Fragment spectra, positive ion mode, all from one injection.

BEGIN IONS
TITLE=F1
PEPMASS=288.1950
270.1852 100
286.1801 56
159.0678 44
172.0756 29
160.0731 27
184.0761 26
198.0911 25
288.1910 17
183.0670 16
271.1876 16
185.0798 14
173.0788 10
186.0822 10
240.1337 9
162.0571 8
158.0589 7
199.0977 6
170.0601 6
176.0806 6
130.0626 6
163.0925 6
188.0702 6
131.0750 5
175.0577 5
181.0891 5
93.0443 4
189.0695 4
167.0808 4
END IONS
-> The ion is C18H26NO2+. Observed at 227 s.

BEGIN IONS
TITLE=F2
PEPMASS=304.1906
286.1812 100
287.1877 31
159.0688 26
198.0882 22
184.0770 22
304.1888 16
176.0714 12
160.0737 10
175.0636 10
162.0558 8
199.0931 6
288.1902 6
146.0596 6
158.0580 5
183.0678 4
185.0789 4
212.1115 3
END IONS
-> Tentative composition C18H26NO3+. Observed at 236 s.
Assigned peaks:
- 286.1812 C18H24NO2+ loss of H2O
- 176.0714 C10H10NO2+
- 162.0558 C9H8NO2+
- 146.0596 C9H8NO+

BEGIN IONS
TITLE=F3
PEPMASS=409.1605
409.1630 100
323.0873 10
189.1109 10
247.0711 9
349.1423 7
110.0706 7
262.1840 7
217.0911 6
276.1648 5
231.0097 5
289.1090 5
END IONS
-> Tentative composition C22H26NaO6+. This scan alone may not settle the call. Observed at 244 s.
Assigned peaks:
- 409.1630 C22H26NaO6+ precursor
- 323.0873 C17H16NaO5+ loss of C5H10O
- 289.1090 C16H17O5+
- 247.0711 C15H12NaO2+
- 189.1109 C9H17O4+

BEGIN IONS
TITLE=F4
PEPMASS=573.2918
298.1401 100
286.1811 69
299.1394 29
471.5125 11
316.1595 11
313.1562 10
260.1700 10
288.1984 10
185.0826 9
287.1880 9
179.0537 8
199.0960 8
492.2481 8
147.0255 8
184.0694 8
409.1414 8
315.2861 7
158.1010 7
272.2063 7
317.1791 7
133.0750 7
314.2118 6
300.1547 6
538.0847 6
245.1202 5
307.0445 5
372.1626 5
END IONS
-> Ion C32H42N2NaO6+, likely [2M+Na]+ of C16H21NO3; structure open. Class: Quinolines and derivatives. This ion alone may not settle the call. Observed at 248 s.
Assigned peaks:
- 372.1626 C24H22NO3+
- 298.1401 C16H21NNaO3+
- 288.1984 C18H26NO2+
- 185.0826 C9H13O4+
- 179.0537 C6H11O6+
- 147.0255 C3H8NaO5+

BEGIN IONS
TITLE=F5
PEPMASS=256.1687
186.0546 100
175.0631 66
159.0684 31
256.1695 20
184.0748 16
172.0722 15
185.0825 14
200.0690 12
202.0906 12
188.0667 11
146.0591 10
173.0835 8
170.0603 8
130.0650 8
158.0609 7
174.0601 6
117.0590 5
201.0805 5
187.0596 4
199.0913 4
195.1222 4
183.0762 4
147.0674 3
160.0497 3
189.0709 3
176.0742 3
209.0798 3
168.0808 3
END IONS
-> Probably not a sample metabolite as such: calcium adduct ion, CaC13H28O2+. Possibly formed in the source. Observed at 249 s.

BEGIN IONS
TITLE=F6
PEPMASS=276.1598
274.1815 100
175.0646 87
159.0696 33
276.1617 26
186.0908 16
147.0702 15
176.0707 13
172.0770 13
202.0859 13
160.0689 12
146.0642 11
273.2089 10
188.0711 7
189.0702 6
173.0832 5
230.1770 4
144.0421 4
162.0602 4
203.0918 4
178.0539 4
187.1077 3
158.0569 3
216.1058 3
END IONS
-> Ion C16H22NO3+, likely [M+H]+ of C16H21NO3; structure open. Observed at 250 s.

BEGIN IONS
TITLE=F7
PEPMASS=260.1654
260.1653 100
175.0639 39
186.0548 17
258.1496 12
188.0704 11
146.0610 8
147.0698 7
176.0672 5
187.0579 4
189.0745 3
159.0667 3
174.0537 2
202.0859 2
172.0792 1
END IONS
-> Ion C16H22NO2+, likely [M+H]+ of C16H21NO2; structure open. Observed at 261 s.
Assigned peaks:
- 260.1653 C16H22NO2+ precursor
- 202.0859 C12H12NO2+ loss of C4H10
- 188.0704 C11H10NO2+ loss of C5H12
- 174.0537 C10H8NO2+ loss of C6H14
- 146.0610 C9H8NO+
Structure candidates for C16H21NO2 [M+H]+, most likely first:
- 2-heptyl-3-hydroxy-4(1H)-Quinolone, CCCCCCCc1nc2ccccc2c(O)c1O 0.38
- something else 0.62

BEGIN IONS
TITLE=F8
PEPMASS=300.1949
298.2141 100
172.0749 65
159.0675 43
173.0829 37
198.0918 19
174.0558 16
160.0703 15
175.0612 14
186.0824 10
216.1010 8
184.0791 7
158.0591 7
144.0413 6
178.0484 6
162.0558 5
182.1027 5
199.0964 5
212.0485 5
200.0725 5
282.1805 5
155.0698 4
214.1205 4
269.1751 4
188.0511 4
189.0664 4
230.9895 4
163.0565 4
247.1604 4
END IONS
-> Ion C19H26NO2+, likely [M+H]+ of C19H25NO2; structure open. Class: Quinolines and derivatives. Observed at 263 s.
Assigned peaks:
- 216.1010 C13H14NO2+ loss of C6H12
- 214.1205 C14H16NO+ loss of C5H10O
- 200.0725 C12H10NO2+
- 198.0918 C13H12NO+
- 174.0558 C10H8NO2+
- 172.0749 C11H10NO+
- 162.0558 C9H8NO2+
- 158.0591 C10H8NO+
Structure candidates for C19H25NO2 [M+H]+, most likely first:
- 1-hydroxy-3-methyl-2-[(E)-non-2-enyl]quinolin-4-one, CCCCCCC=CCc1c(C)c(=O)c2ccccc2n1O 0.13
- CCCCCCCCC=Cc1cc(=O)c2ccccc2n1O (in silico) 0.10
- something else 0.77

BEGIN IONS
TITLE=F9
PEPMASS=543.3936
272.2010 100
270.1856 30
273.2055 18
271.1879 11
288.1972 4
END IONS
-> Tentative composition C36H51N2O2+. Observed at 269 s.
Assigned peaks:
- 272.2010 C18H26NO+
- 270.1856 C18H24NO+

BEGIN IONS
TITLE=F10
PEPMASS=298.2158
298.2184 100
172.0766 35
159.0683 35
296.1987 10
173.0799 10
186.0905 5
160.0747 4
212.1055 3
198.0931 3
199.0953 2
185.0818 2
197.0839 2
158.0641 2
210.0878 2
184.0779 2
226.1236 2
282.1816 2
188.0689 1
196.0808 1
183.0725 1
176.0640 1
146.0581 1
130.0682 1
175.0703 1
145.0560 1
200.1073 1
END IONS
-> Tentatively CCCCCCCCC=CCc1cc(=O)c2ccccc2[nH]1 or a related isomer (C20H27NO, [M+H]+). Class: Quinolines and derivatives. Observed at 271 s.
Assigned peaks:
- 298.2184 C20H28NO+ precursor
- 226.1236 C15H16NO+ loss of C5H12
- 212.1055 C14H14NO+ loss of C6H14
- 198.0931 C13H12NO+
- 186.0905 C12H12NO+
- 172.0766 C11H10NO+
- 160.0747 C10H10NO+
Structure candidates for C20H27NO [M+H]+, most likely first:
- CCCCCCCCC=CCc1cc(=O)c2ccccc2[nH]1 0.51
- 2-[(E)-dec-1-enyl]-1-methylquinolin-4-one, CCCCCCCCC=Cc1cc(=O)c2ccccc2n1C 0.06
- 2-octyl-1-prop-1-enylquinolin-4-one, CC=Cn1c(CCCCCCCC)cc(=O)c2ccccc21 0.04
- something else 0.39

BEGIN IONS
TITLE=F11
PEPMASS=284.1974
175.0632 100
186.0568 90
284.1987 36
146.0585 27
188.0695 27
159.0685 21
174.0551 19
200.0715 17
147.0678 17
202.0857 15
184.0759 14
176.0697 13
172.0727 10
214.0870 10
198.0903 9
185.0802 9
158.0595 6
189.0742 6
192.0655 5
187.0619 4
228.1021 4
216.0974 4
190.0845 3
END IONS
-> Probably not a sample metabolite as such: calcium adduct ion, CaC13H30N3O+. Observed at 277 s.

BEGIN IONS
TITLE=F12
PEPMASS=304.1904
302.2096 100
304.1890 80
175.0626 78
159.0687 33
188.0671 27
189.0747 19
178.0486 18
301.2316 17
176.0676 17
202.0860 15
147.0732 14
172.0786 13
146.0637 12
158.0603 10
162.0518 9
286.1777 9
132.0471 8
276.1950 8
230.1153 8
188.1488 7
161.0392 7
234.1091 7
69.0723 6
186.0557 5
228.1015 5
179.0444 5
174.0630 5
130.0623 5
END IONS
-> The ion is C18H26NO3+. Observed at 288 s.

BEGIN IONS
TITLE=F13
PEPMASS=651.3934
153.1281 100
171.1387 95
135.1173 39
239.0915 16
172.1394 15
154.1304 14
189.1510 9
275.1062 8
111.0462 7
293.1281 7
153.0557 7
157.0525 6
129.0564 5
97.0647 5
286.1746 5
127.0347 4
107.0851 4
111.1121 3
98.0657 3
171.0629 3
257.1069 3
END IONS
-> Tentatively Rha-Rha-C10-C10, CCCCCCCC(CC(=O)O)OC(=O)CC(CCCCCCC)OC1OC(C)C(O)C(O)C1OC1OC(C)C(O)C(O)C1O or a related isomer (C32H58O13, [M+H]+). Class: Fatty Acyls. Observed at 292 s.
Assigned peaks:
- 275.1062 C19H15O2+
- 239.0915 C12H15O5+
- 171.1387 C10H19O2+
- 153.1281 C10H17O+
- 153.0557 C8H9O3+
- 135.1173 C10H15+
- 129.0564 C6H9O3+
- 97.0647 C6H9O+
Structure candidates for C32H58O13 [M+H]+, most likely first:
- Rha-Rha-C10-C10, CCCCCCCC(CC(=O)O)OC(=O)CC(CCCCCCC)OC1OC(C)C(O)C(O)C1OC1OC(C)C(O)C(O)C1O 0.60
- CCCCCCCC(CC(=O)O)OC(=O)CC(CCCCCCC)OC1OC(C)C(O)C(OC2OC(C)C(O)C(O)C2O)C1O 0.12
- something else 0.28

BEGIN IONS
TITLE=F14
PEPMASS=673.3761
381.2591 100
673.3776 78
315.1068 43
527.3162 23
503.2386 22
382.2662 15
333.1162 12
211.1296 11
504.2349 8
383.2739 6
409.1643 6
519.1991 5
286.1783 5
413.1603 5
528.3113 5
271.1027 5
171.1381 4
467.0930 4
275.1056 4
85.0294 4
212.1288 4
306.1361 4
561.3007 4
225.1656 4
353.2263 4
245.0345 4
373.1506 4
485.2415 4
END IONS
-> Tentative composition C32H58NaO13+. This scan alone may not settle the call. Observed at 298 s.
Assigned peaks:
- 673.3776 C32H58NaO13+ precursor
- 527.3162 C26H48NaO9+
- 519.1991 C21H36NaO13+
- 409.1643 C15H30NaO11+
- 383.2739 C20H40NaO5+
- 271.1027 C9H19O9+
- 225.1656 C17H21+
- 211.1296 C10H20NaO3+
- 171.1381 C10H19O2+
- 85.0294 C4H5O2+
Structure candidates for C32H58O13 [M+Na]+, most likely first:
- Rha-Rha-C10-C10, CCCCCCCC(CC(=O)O)OC(=O)CC(CCCCCCC)OC1OC(C)C(O)C(O)C1OC1OC(C)C(O)C(O)C1O 0.21
- CCCCCCCC(CC(=O)O)OC(=O)CC(CCCCCCC)OC1OC(C)C(O)C(OC2OC(C)C(O)C(O)C2O)C1O 0.03
- something else 0.76

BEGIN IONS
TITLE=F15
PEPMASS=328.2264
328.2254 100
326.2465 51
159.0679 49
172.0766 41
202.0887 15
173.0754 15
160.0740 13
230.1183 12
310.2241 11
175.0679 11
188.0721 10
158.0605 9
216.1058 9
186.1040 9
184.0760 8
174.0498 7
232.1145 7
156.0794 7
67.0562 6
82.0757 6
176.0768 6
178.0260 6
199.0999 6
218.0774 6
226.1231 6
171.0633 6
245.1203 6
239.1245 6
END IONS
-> Tentative composition C21H30NO2+. This scan alone may not settle the call. Observed at 300 s.

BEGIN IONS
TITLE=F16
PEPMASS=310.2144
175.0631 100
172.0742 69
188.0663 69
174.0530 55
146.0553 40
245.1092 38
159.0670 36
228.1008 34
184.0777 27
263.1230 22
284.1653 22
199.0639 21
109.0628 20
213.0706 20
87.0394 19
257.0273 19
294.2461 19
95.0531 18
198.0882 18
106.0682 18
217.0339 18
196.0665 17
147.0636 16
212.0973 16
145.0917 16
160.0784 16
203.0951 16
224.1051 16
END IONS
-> Tentative composition C21H28NO+. This scan alone may not settle the call. Much of the strong signal is not assigned to this ion. Observed at 301 s.

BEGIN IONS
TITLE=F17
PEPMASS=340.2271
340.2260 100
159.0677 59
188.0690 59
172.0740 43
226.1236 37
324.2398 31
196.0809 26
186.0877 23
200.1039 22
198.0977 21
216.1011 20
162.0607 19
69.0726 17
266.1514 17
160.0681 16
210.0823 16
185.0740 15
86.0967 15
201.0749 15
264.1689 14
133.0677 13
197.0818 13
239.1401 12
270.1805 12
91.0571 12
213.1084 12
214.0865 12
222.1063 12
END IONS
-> Tentative composition C22H30NO2+. Observed at 303 s.
Assigned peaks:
- 340.2260 C22H30NO2+ precursor
- 266.1514 C18H20NO+ loss of C4H10O
- 239.1401 C17H19O+
- 226.1236 C15H16NO+
- 216.1011 C13H14NO2+
- 214.0865 C13H12NO2+
- 188.0690 C11H10NO2+
- 172.0740 C11H10NO+
- 86.0967 C5H12N+
Structure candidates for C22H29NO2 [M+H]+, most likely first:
- [3-methyl-2-[(E)-non-2-enyl]quinolin-4-yl] propanoate, CCCCCCC=CCc1nc2ccccc2c(OC(=O)CC)c1C 0.05
- [3-ethyl-2-[(E)-non-2-enyl]quinolin-4-yl] acetate, CCCCCCC=CCc1nc2ccccc2c(OC(C)=O)c1CC 0.04
- [3-methyl-2-[(E)-non-1-enyl]quinolin-4-yl] propanoate, CCCCCCCC=Cc1nc2ccccc2c(OC(=O)CC)c1C 0.04
- something else 0.87

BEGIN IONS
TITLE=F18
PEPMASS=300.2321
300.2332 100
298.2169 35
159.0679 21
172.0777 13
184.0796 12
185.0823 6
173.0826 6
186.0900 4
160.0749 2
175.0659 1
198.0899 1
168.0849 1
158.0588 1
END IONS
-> The ion is C20H30NO+. Observed at 304 s.

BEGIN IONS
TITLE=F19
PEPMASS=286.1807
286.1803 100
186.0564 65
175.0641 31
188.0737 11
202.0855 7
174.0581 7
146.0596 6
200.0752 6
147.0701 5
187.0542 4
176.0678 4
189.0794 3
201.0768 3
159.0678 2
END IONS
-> Probably not a sample metabolite as such: calcium adduct ion, CaC15H29NNa+. Observed at 304 s.

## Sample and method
Source: Pseudomonas aeruginosa
Mass spectrometer: microTOF LC
Preparation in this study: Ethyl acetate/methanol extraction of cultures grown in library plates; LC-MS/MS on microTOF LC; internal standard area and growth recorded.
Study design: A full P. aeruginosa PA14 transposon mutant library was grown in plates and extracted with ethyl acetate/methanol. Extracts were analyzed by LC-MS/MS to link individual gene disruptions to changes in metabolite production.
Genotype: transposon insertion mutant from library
Strain: PA14
Extract: ethyl acetate/methanol
Project: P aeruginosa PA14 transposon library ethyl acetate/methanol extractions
